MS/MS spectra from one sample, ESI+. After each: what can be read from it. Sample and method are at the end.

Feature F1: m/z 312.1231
70.910 10
156.079 18
182.096 30 C13H12N+
184.076 48 C12H10NO+
184.112 18 C13H14N+
210.091 98 C14H12NO+
212.071 292 C13H10NO2+
212.106 29
225.078 22
238.086 27
240.102 263 C15H14NO2+ (C3H4O2 lost)
256.059 24
260.934 29
266.081 157
270.916 17
284.091 380
288.927 72
312.122 999 C18H18NO4+ precursor
What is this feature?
Ion C18H18NO4+, likely [M+H]+ of C18H17NO4; structure open. Confidence 0.83. Eluted at 4.9 min.
Structure candidates for C18H17NO4 [M+H]+, most likely first: CCOC(=O)c1oc2c(c1C)c(=O)n1c3c(cccc23)CCC1 (in silico): 10%; not listed: 90%

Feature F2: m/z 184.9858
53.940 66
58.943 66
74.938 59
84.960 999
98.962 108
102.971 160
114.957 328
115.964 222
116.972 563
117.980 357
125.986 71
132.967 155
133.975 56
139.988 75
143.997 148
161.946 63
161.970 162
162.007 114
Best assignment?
Likely inorganic or metal-containing ion. Confidence 0.80. Eluted at 2.7 min.

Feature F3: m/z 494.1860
160.112 59 C11H14N+
178.086 34 C10H12NO2+
188.107 42 C12H14NO+
203.082 29 C11H11N2O2+
206.118 28 C12H16NO2+
251.081 32
251.154 47
252.125 38 C14H14N5+
279.113 113
280.120 197 C15H14N5O+
281.128 40
308.151 37 C17H18N5O+
311.102 106 C15H13N5O3+•
312.110 69 C15H14N5O3+
339.134 29 C17H17N5O3+•
340.141 53 C17H18N5O3+
466.154 120
494.186 999 C25H28N5O4S+ precursor
What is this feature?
Best ion formula, uncertain: C25H28N5O4S+. Confidence 0.56. Eluted at 3.3 min.
Structure candidates for C25H27N5O4S [M+H]+, most likely first: CCN(CC)c1ccc2cc(Nc3ccc(S(=O)(=O)Nc4nc(C)cc(C)n4)cc3)c(=O)oc2c1 (in silico): 11%; not listed: 89%

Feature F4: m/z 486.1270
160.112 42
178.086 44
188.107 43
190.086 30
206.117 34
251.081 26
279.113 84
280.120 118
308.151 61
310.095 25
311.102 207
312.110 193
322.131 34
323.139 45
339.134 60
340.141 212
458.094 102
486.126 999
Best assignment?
Precursor loses C6H8O6 to 310.095. Low-mass fragments fit 160.112 C11H14N+. Eluted at 3.5 min.

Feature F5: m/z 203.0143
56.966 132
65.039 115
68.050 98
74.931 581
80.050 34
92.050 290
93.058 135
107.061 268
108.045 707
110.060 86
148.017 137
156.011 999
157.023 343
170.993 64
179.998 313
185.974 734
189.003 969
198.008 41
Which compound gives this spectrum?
Low-mass fragments fit 108.045 C6H6NO+, 107.061 C6H7N2+, 68.050 C4H6N+, 65.039 C5H5+. Eluted at 3.5 min.

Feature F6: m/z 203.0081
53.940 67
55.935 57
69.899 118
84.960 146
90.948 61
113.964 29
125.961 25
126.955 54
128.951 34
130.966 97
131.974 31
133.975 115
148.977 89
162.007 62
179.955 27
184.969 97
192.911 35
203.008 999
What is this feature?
Likely inorganic or metal-containing ion. Confidence 0.65. Eluted at 0.6 min.

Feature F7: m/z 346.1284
139.003 131
163.099 423 C10H13NO+•
176.107 227 C11H14NO+
178.086 351 C10H12NO2+
188.107 289 C12H14NO+
200.107 306 C13H14NO+
204.102 277 C12H14NO2+
216.102 492 C13H14NO2+
217.109 173
228.102 245 C14H14NO2+
244.096 204
256.097 132 C15H14NO3+ (C3H6O3 lost)
272.091 648
273.099 141
290.102 572 C15H16NO5+ (C3H4O lost)
300.086 339
318.133 999
346.128 904 C18H20NO6+ precursor
Which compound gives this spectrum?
The ion is C18H20NO6+. Confidence 0.99. Eluted at 4.6 min.

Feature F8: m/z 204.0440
54.035 18 C3H4N+
68.050 33 C4H6N+
81.045 91 C4H5N2+
95.061 202 C5H7N2+
105.045 11 C6H5N2+ (H5NO3S lost)
122.071 178 C6H8N3+ (H2O3S lost)
124.087 63 C6H10N3+ (SO3 lost)
125.071 44 C6H9N2O+ (HNO2S lost)
186.033 29 C6H8N3O2S+ (H2O lost)
204.044 999 C6H10N3O3S+ precursor
What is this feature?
Ion C6H10N3O3S+, likely [M+H]+ of C6H9N3O3S; structure open. Confidence 0.88. Eluted at 3.0 min.

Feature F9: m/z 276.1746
58.066 204 C3H8N+ dimethyliminium
84.081 199 C5H10N+
103.055 17
115.054 57 C9H7+
117.070 22 C9H9+
153.070 55 C12H9+
190.078 24
191.085 154 C15H11+ (C5H11N lost)
202.077 25
203.086 52 C16H11+ (C4H11N lost)
204.093 35
205.101 154 C16H13+ (C4H9N lost)
215.085 282
216.093 435 C17H12+•
229.101 55
231.117 228 C18H15+ (C2H7N lost)
233.132 15
276.174 999 C20H22N+ precursor
Identity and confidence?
Likely cyclobenzaprine, CN(C)CCC=C1c2ccccc2C=Cc2ccccc21 (C20H21N, [M+H]+). Class: Dibenzocycloheptenes. Confidence 0.76. Eluted at 4.7 min.
Structure candidates for C20H21N [M+H]+, most likely first: cyclobenzaprine, CN(C)CCC=C1c2ccccc2C=Cc2ccccc21: 76%; not listed: 24%

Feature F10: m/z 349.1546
69.070 6
71.060 7 C3H7N2+
84.081 22 C5H10N+
170.096 5
198.092 143 C13H12NO+
210.054 21
210.090 27
222.091 26 C15H12NO+
223.099 27
236.070 17
238.086 158 C15H12NO2+
266.081 108 C16H12NO3+ (C5H9N lost)
321.160 41 C20H21N2O2+ (CO lost)
349.154 999 C21H21N2O3+ precursor
Which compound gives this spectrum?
Best ion formula, uncertain: C21H21N2O3+. Confidence 0.73. Eluted at 3.2 min.

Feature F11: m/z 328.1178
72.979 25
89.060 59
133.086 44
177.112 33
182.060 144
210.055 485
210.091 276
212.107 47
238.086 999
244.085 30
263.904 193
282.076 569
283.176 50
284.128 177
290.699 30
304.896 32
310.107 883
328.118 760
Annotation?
Ion C18H18NO5+, likely [M+H]+ of C18H17NO5; structure open. Eluted at 2.9 min.

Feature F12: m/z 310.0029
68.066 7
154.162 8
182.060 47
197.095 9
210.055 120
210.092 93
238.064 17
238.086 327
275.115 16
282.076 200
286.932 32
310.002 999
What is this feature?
The ion is C10H10ClN3NaO3S+. Another ion of the same compound would help confirm this. Eluted at 3.4 min.

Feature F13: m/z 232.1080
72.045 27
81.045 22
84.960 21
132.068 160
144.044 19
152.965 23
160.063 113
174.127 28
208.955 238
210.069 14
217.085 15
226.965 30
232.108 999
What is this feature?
Low-mass fragments fit 81.045 C4H5N2+, 72.045 C3H6NO+. Eluted at 2.9 min.

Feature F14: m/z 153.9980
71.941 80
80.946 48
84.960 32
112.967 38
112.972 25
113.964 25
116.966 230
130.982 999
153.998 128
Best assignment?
Likely inorganic or metal-containing ion. Confidence 0.80. Eluted at 0.4 min.

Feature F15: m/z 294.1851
58.066 23 C3H8N+
71.061 47
84.081 245 C5H10N+
91.055 158 C7H7+
105.070 166 C8H9+
107.049 220 C7H7O+
117.070 122 C9H9+
121.065 127 C8H9O+
133.065 118 C9H9O+
155.085 52 C12H11+
194.073 47 C14H10O+•
207.080 158 C15H11O+ (C5H13N lost)
208.088 19
219.080 20
221.096 59 C16H13O+ (C4H11N lost)
234.104 80 C17H14O+•
249.127 269
294.185 999 C20H24NO+ precursor
Which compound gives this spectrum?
Ion C20H24NO+, likely [M+H]+ of C20H23NO; structure open. Class: Dibenzocycloheptenes. Confidence 0.98. Eluted at 4.3 min.

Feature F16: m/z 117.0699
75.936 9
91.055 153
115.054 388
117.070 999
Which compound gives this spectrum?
The ion is C9H9+. Eluted at 4.7 min.

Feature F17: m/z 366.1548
149.084 136 C9H11NO+•
149.120 236 C10H15N+•
150.091 57 C9H12NO+
163.099 142 C10H13NO+•
164.107 497 C10H14NO+
174.091 125 C11H12NO+
175.099 379 C11H13NO+•
176.107 246 C11H14NO+
177.115 317 C11H15NO+•
192.102 801 C11H14NO2+
200.107 85 C13H14NO+
204.102 309 C12H14NO2+
216.103 82 C13H14NO2+
221.105 53
228.101 100
246.111 54
274.143 89
366.154 999 C18H24NO7+ precursor
Identity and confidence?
Best ion formula, uncertain: C18H24NO7+. Confidence 0.63. Eluted at 3.2 min.

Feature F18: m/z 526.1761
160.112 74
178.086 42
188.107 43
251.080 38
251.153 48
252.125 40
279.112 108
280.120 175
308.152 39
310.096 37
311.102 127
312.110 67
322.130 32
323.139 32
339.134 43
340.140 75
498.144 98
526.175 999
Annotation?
No confident match or formula. Eluted at 4.0 min.

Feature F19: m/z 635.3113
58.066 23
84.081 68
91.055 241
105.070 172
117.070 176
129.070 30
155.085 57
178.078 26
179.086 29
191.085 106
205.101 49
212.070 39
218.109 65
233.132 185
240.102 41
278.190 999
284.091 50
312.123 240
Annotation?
Low-mass fragments fit 155.085 C12H11+, 117.070 C9H9+, 105.070 C8H9+, 91.055 C7H7+, 84.081 C5H10N+. Possible markers: 91.055 (benzyl or tropylium). Eluted at 4.9 min.

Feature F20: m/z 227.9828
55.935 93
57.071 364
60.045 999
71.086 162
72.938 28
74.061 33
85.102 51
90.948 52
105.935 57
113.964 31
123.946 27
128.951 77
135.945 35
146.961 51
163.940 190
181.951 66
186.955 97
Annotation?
Low-mass fragments fit 60.045 C2H6NO+. Eluted at 1.2 min.

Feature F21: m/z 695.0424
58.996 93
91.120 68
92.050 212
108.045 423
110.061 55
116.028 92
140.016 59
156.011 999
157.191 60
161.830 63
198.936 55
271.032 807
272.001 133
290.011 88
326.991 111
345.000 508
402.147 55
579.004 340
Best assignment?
Low-mass fragments fit 110.061 C6H8NO+, 108.045 C6H6NO+, 92.050 C6H6N+. Eluted at 3.1 min.

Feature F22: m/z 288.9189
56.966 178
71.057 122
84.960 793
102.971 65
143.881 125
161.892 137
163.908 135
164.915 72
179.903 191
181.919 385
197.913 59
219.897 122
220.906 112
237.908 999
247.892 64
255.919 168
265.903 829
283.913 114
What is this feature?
Likely inorganic or metal-containing ion. Confidence 0.80. Eluted at 0.7 min.

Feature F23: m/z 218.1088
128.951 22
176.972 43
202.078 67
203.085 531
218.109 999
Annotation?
Ranked ion formulas (unconfirmed): C12H13FN3+ (score 0.54, explains 56%). If right, neutral C12H12FN3, [M+H]+. Eluted at 4.8 min.

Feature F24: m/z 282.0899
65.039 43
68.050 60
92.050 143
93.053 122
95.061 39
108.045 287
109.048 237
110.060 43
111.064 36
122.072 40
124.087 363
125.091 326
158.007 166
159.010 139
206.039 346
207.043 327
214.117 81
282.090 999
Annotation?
Low-mass fragments fit 124.087 C6H10N3+, 122.072 C6H8N3+, 110.060 C6H8NO+, 108.045 C6H6NO+, 95.061 C5H7N2+, 92.050 C6H6N+, 68.050 C4H6N+, 65.039 C5H5+. Eluted at 3.0 min.

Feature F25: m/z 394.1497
160.112 33 C11H14N+
163.099 75 C10H13NO+•
188.107 45 C12H14NO+
195.123 32
200.108 45 C13H14NO+
204.101 23
214.087 30 C13H12NO2+
215.093 29
216.102 133 C13H14NO2+
238.000 19
244.096 93
246.113 34 C14H16NO3+
258.112 99 C12H18O6+•
272.128 27
302.104 29 C16H16NO5+ (C3H8O3 lost)
316.117 29
376.139 332 C19H22NO7+ (H2O lost)
394.150 999 C19H24NO8+ precursor
Best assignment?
Best ion formula, uncertain: C19H24NO8+. Confidence 0.77. Eluted at 3.3 min.

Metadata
Instrument: Q Exactive
Preparation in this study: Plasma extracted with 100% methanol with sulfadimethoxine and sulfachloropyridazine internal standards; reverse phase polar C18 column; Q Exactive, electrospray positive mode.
Run type: standard
Method: polar C18, positive mode, Q Exactive
Data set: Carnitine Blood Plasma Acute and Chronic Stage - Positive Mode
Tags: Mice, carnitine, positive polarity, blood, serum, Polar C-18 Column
